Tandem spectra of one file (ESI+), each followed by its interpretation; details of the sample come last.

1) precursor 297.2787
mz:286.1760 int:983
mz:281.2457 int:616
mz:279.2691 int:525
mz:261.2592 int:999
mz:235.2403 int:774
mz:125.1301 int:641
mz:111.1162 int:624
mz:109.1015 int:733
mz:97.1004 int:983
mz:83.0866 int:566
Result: Small ions: 111.1162 C8H15+, 109.1015 C8H13+, 97.1004 C7H13+. Formula: undetermined. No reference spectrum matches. tR 5.6 min.

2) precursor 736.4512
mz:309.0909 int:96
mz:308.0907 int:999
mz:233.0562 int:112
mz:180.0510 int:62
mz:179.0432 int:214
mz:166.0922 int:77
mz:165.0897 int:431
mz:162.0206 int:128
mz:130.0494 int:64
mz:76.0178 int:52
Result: Fragments: 179.0432 C8H7N2O3+, 165.0897 C10H13O2+. C39H66N3O8S+; most likely C39H65N3O8S as [M+H]+. No structure assigned. tR 6.8 min.

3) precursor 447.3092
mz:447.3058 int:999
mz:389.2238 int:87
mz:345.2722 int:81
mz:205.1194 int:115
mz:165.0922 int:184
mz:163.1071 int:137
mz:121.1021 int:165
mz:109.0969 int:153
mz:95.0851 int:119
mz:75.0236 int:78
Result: Small ions: 95.0851 C7H11+. Formula: undetermined. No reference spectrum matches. tR 7.0 min.

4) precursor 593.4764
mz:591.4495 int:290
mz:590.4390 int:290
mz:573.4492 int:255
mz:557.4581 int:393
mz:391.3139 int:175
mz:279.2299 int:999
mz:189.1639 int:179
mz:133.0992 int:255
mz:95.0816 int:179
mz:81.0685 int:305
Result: Fragment formulas: 279.2299 C18H31O2+, 81.0685 C6H9+. Tentative composition C36H65O6+. tR 7.3 min.

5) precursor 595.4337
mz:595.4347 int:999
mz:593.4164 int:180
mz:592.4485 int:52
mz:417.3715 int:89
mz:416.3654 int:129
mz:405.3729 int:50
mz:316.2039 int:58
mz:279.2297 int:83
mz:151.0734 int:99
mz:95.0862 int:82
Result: Formula: undetermined. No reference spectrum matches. tR 7.6 min.

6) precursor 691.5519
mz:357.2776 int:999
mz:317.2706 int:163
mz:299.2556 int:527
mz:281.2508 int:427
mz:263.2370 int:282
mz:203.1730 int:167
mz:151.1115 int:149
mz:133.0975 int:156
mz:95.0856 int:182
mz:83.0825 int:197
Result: Tentative composition C42H75O7+. A better scan would help confirm this. tR 7.6 min.

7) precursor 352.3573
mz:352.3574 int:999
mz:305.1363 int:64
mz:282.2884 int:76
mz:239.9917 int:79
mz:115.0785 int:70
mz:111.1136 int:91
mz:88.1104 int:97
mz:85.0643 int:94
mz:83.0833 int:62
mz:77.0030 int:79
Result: Tentative composition C23H46NO+. A better scan would help confirm this. tR 7.7 min.

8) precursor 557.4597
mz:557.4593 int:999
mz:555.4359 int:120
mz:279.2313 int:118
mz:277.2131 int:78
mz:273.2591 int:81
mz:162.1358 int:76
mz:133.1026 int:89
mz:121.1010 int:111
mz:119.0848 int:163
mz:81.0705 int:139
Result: The ion at 279.2313 would be the monomer if this is a proton-bound dimer. Small ions: 121.1010 C9H13+, 119.0848 C9H11+. Formula: undetermined. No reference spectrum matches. tR 7.8 min.

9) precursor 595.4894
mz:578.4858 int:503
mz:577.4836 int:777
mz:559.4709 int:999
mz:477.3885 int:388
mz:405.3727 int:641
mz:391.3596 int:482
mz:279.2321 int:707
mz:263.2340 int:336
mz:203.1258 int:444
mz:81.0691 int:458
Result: Tentative composition C36H67O6+. A better scan would help confirm this. tR 7.9 min.

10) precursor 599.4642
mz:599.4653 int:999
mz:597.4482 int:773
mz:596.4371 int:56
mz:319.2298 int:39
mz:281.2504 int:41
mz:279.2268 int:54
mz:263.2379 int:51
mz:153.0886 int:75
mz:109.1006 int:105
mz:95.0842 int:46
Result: Tentative composition C36H64NaO5+. This ion alone may not settle the call. tR 8.1 min.

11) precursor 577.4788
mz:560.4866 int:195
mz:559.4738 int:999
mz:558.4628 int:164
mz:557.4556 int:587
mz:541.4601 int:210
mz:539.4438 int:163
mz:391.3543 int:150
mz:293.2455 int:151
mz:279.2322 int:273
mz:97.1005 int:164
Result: Tentative composition C36H65O5+. A better scan would help confirm this. tR 8.3 min.

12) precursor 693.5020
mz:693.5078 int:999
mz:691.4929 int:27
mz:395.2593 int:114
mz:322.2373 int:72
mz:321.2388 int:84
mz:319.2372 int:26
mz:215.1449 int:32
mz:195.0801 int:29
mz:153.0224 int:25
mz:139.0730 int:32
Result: Tentative composition C42H70NaO6+. This ion alone may not settle the call. tR 8.3 min.

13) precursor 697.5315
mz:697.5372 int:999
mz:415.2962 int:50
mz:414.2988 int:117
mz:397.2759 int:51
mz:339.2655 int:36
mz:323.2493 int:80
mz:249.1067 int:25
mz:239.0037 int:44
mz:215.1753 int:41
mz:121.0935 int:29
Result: Formula: undetermined. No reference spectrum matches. tR 8.5 min.

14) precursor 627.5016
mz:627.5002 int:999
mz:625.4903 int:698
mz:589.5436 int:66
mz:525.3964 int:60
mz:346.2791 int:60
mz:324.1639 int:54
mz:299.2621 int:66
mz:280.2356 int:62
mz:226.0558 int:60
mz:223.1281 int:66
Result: Tentative composition C37H69N2NaO2P+. This ion alone may not settle the call. tR 9.3 min.

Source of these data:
Organism or sample type: Homo sapiens
MS platform: maXis
Material: feces
Method: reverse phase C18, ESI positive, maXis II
Extract: methanol-water (1:1)
Clinical group: healthy
Data set: twin study
